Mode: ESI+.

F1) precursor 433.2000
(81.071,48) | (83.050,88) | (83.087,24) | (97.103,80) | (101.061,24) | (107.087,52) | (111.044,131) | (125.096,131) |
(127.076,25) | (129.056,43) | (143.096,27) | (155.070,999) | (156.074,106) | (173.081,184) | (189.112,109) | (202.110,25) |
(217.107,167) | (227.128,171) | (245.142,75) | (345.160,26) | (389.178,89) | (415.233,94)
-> Low-mass fragments fit 111.044 C6H7O2+, 83.050 C5H7O+. Formula: undetermined. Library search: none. Retention 244 s.

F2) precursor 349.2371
(79.055,111) <C6H7+> | (81.070,304) <C6H9+> | (90.978,143) | (93.071,271) <C7H9+> | (95.087,171) | (105.071,249) | (107.087,147) <C8H11+> | (109.066,81) <C7H9O+> |
(119.087,213) | (123.118,245) | (131.086,126) <C10H11+> | (133.103,238) | (135.118,86) <C10H15+> | (143.096,90) | (145.102,121) <C11H13+> | (147.119,168) |
(159.119,178) | (163.113,90) | (202.110,86) | (257.194,175) | (275.200,999) <C18H27O2+> | (276.209,221) <C18H28O2+•>
-> Composition C21H33O4+; not identified further. This scan alone may not settle the call. Retention 244 s.

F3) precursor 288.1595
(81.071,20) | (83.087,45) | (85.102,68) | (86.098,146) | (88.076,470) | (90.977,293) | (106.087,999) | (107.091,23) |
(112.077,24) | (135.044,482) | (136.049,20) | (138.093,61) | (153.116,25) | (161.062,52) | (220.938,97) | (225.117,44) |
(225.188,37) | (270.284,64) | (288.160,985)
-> Ranked ion formulas (unconfirmed): C17H22NO3+ (46% of fragment height). The first would be C17H21NO3 as [M+H]+. Assuming C17H22NO3+: fragments: 135.044 C8H7O2+, 106.087 C4H12NO2+, 88.076 C4H10NO+. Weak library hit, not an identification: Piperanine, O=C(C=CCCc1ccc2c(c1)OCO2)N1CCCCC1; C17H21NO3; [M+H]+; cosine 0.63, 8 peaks. Retention 277 s.

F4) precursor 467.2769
(81.070,108) <C6H9+> | (83.086,83) <C6H11+> | (85.102,193) <C6H13+> | (89.060,388) <C4H9O2+> | (95.086,158) <C7H11+> | (97.102,47) <C7H13+> | (98.985,161) <H4O4P+> | (109.103,76) |
(123.117,36) | (133.088,196) | (134.982,122) | (137.002,47) | (155.010,524) <C3H8O5P+> | (177.112,53) <C8H17O4+> | (239.241,39) | (283.175,41) |
(313.273,999) <C19H37O3+> | (314.277,250) | (335.257,51) <C21H35O3+> | (423.330,74) | (449.266,105) <C22H42O7P+> | (450.270,41)
-> Likely the lipid LPG 16:0 (C22H45O9P, [M+H-H2O]+). Retention 315 s.

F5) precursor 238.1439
(81.071,15) | (84.961,17) | (86.061,37) | (87.045,378) <C4H7O2+> | (89.061,15) | (95.087,27) | (107.087,14) | (109.066,16) |
(109.102,26) | (119.087,15) | (135.118,13) | (136.113,19) | (137.098,36) | (147.118,12) | (158.081,182) <C7H12NO3+> | (172.097,654) <C8H14NO3+> |
(175.150,16) | (178.123,999) <C11H16NO+> | (179.129,128) | (181.125,35) | (221.156,17) | (238.143,730) <precursor>
-> C13H20NO3+; most likely C13H19NO3 as [M+H]+. No structure assigned. Retention 243 s.
Possible structures for C13H19NO3 [M+H]+ (probability): CC(=O)OCCN1C2C=CC1C(C)C(=O)C2C, p=0.11; something else, p=0.89

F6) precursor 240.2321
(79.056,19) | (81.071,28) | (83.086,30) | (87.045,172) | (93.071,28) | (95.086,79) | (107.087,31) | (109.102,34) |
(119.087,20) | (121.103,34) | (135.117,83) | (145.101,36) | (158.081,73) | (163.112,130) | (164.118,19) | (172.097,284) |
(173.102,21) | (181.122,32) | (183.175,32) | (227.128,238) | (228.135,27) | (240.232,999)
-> Best ion formula, uncertain: C15H30NO+. The call may need more than this one scan. Retention 258 s.

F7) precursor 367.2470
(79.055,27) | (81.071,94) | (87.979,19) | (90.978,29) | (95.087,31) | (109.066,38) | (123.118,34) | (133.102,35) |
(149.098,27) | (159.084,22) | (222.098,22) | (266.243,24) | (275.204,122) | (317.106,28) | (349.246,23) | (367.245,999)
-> Low-mass fragments fit 133.102 C10H13+, 123.118 C9H15+, 109.066 C7H9O+. Formula: undetermined. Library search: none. Retention 270 s.

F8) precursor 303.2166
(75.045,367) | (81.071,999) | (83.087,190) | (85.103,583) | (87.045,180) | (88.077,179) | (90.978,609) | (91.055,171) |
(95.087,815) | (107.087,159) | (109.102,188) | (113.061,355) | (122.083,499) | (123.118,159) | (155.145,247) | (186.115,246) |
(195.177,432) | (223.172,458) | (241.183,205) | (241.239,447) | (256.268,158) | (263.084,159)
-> Composition C16H31O5+; not identified further. Retention 273 s.

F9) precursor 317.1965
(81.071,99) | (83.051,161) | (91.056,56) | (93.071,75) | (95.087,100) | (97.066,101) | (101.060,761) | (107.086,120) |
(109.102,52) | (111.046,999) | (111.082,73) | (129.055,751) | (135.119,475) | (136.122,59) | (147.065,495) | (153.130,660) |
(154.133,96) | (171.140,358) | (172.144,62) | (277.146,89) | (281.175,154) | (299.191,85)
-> Best ion formula, uncertain: C16H29O6+. This ion alone may not settle the call. Some main peaks are unassigned, so the spectrum may be mixed. Retention 257 s.

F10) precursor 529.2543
(79.055,45) <C6H7+> | (81.071,83) | (89.061,68) | (91.055,14) | (93.071,24) | (95.086,100) <C7H11+> | (105.071,15) | (107.087,15) |
(109.103,40) | (117.140,13) | (119.087,17) | (121.102,16) | (125.098,12) | (133.087,23) | (133.102,16) | (176.994,47) |
(195.003,999) <C3H9NaO6P+> | (196.010,28) | (335.258,175) | (336.267,57) | (370.892,16) | (437.211,16)
-> Likely the lipid LPG 18:3 (C24H43O9P, [M+Na]+). Retention 299 s.

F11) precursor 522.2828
(79.056,29) | (81.070,157) <C6H9+> | (83.086,59) <C6H11+> | (86.097,56) <C5H12N+> | (88.041,37) | (93.071,47) <C7H9+> | (95.086,130) <C7H11+> | (97.102,55) <C7H13+> |
(107.086,43) <C8H11+> | (109.102,80) <C8H13+> | (121.101,43) <C9H13+> | (123.117,50) <C9H15+> | (133.101,53) <C10H13+> | (147.119,27) | (161.135,27) | (184.073,352) <C5H15NO4P+> |
(185.077,104) | (335.260,38) | (337.217,36) | (337.235,46) | (337.274,999) <C21H37O3+> | (338.277,265)
-> Tentatively the lipid LPS 18:2 (C24H44NO9P, [M+H]+). Retention 301 s.

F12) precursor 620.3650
(83.087,72) | (97.102,324) <C7H13+> | (107.086,124) <C8H11+> | (125.096,526) <C8H13O+> | (153.093,177) | (171.102,135) <C9H15O3+> | (189.112,611) <C9H17O4+> | (190.118,82) |
(227.108,51) <C15H15O2+> | (227.128,999) <C12H19O4+> | (228.135,168) | (245.142,130) <C15H19NO2+•> | (379.219,80) | (397.223,543) <C21H33O7+> | (398.226,175) | (415.233,629) <C21H35O8+> |
(416.236,178) | (549.318,98) | (567.317,193) <C30H47O10+> | (568.328,62) | (585.326,195) <C30H49O11+> | (586.342,105)
-> Best ion formula, uncertain: C30H54NO12+. Retention 294 s.

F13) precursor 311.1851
(81.071,34) | (95.051,88) | (95.087,34) | (109.102,58) <C8H13+> | (111.046,82) | (121.102,34) | (149.098,57) | (153.057,85) |
(158.192,42) | (163.115,70) | (181.124,55) | (209.117,999) <C12H17O3+> | (210.120,137) | (223.134,34) | (237.091,55) | (237.112,823) <C13H17O4+> |
(238.120,161) <C13H18O4+•> | (255.123,180) <C13H19O5+> | (275.201,103) | (293.179,105) | (293.216,135) | (311.189,128) <precursor>
-> C17H27O5+; most likely C17H26O5 as [M+H]+. No structure assigned. This scan alone may not settle the call. Retention 278 s.

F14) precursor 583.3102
(81.071,7) | (123.118,12) <C9H15+> | (187.879,8) | (203.054,8) <C6H12NaO6+> | (216.126,13) | (265.278,7) | (365.377,7) | (421.264,34) |
(422.263,10) | (427.201,12) | (441.217,9) | (446.438,8) | (471.061,8) | (499.215,109) <C22H36NaO11+> | (500.229,33) | (583.309,999) <precursor>
-> C28H48NaO11+; most likely C28H48O11 as [M+Na]+. No structure assigned. This ion alone may not settle the call. Retention 264 s.

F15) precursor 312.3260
(79.055,16) <C6H7+> | (81.070,107) <C6H9+> | (83.087,84) | (91.056,17) | (93.071,20) <C7H9+> | (95.087,53) | (97.103,54) | (99.081,115) <C6H11O+> |
(109.102,24) <C8H13+> | (121.103,21) | (123.118,18) | (127.113,64) | (135.118,20) | (146.998,24) | (155.143,348) <C10H19O+> | (156.148,41) |
(158.193,118) | (186.221,114) <C12H28N+> | (225.112,108) | (277.221,53) | (295.232,46) | (312.326,999) <precursor>
-> Best ion formula, uncertain: C20H42NO+. Retention 290 s.

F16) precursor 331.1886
(81.070,199) <C6H9+> | (85.102,91) <C6H13+> | (93.070,73) <C7H9+> | (95.086,202) <C7H11+> | (97.103,48) | (105.034,84) <C7H5O+> | (107.086,80) <C8H11+> | (109.103,148) |
(113.098,123) | (121.103,68) | (123.117,73) <C9H15+> | (127.113,65) | (133.101,82) <C10H13+> | (135.119,113) | (147.117,48) <C11H15+> | (149.060,999) <C9H9O2+> |
(149.132,70) <C11H17+> | (150.063,74) | (153.129,61) | (251.205,72) | (279.232,272) | (331.188,252) <precursor>
-> Best ion formula, uncertain: C18H28NaO4+. This scan alone may not settle the call. Retention 302 s.

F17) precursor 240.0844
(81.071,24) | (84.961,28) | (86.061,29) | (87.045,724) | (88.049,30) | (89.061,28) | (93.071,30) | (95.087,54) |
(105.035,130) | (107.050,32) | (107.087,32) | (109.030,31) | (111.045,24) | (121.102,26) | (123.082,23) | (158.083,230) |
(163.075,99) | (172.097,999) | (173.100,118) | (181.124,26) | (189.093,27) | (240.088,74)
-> Composition C9H15NNaO5+; not identified further. This ion alone may not settle the call. Retention 229 s.

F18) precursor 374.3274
(81.071,23) | (83.086,18) | (91.055,32) | (95.087,26) | (109.102,18) | (255.232,999) <C16H31O2+> | (256.235,212) | (374.326,244) <precursor>
-> Likely bis(2-hydroxyethyl)-methyl-(2-tetradecanoyloxyethyl)azanium, CCCCCCCCCCCCCC(=O)OCC[N+](C)(CCO)CCO or a close isomer (C21H44NO4, [M]+). Retention 307 s.
Possible structures for C21H44NO4 [M]+ (probability): bis(2-hydroxyethyl)-methyl-(2-tetradecanoyloxyethyl)azanium, CCCCCCCCCCCCCC(=O)OCC[N+](C)(CCO)CCO, p=0.73; something else, p=0.27

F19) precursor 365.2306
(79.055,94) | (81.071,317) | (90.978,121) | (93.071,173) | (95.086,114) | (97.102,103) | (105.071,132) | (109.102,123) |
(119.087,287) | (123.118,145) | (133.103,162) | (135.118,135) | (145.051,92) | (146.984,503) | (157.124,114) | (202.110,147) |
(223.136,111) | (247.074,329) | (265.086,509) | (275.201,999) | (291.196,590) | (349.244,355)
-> Low-mass fragments fit 109.102 C8H13+, 105.071 C8H9+, 95.086 C7H11+, 93.071 C7H9+. Formula: undetermined. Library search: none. Retention 250 s.

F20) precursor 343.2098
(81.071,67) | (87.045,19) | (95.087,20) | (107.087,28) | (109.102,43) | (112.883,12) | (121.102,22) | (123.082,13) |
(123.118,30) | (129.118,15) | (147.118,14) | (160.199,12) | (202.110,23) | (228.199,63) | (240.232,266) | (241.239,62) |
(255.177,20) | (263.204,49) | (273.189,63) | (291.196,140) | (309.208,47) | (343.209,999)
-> Low-mass fragments fit 121.102 C9H13+, 87.045 C4H7O2+. Formula: undetermined. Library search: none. Retention 272 s.

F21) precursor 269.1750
(81.071,161) <C6H9+> | (83.087,110) | (87.046,92) | (93.071,122) | (95.086,262) <C7H11+> | (97.066,99) | (107.086,163) <C8H11+> | (109.066,93) |
(109.102,285) <C8H13+> | (121.103,118) | (135.081,164) <C9H11O+> | (135.119,120) | (137.098,127) | (139.077,106) | (149.134,162) | (151.148,156) <C11H19+> |
(186.116,105) | (186.222,400) | (193.162,128) | (195.138,999) <C12H19O2+> | (196.142,155) | (251.201,286)
-> Composition C15H25O4+; not identified further. This scan alone may not settle the call. Retention 300 s.

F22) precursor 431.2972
(81.070,121) <C6H9+> | (93.071,91) | (95.086,109) <C7H11+> | (98.985,118) | (107.086,127) <C8H11+> | (109.102,87) <C8H13+> | (111.044,92) <C6H7O2+> | (119.086,635) <C9H11+> |
(121.102,77) <C9H13+> | (129.055,60) <C6H9O3+> | (133.065,144) <C9H9O+> | (135.081,231) <C9H11O+> | (135.117,65) <C10H15+> | (155.070,598) <C8H11O3+> | (173.081,119) <C8H13O4+> | (178.050,103) |
(217.107,83) <C10H17O5+> | (243.214,74) | (261.221,173) <C18H29O+> | (335.258,399) | (389.181,67) | (431.298,999) <precursor>
-> Tentatively CCCCCCCCCOCCOCCOCCOCCOCCOCCO (C21H44O7, [M+Na]+). Class: Organooxygen compounds. This ion alone may not settle the call. Retention 305 s.

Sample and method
Source: Zea mays
MS platform: Q-Exactive
Study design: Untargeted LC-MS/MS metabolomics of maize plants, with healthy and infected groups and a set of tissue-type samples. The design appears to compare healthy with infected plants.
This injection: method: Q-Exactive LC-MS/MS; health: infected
Title: 3D-Maize I
Repository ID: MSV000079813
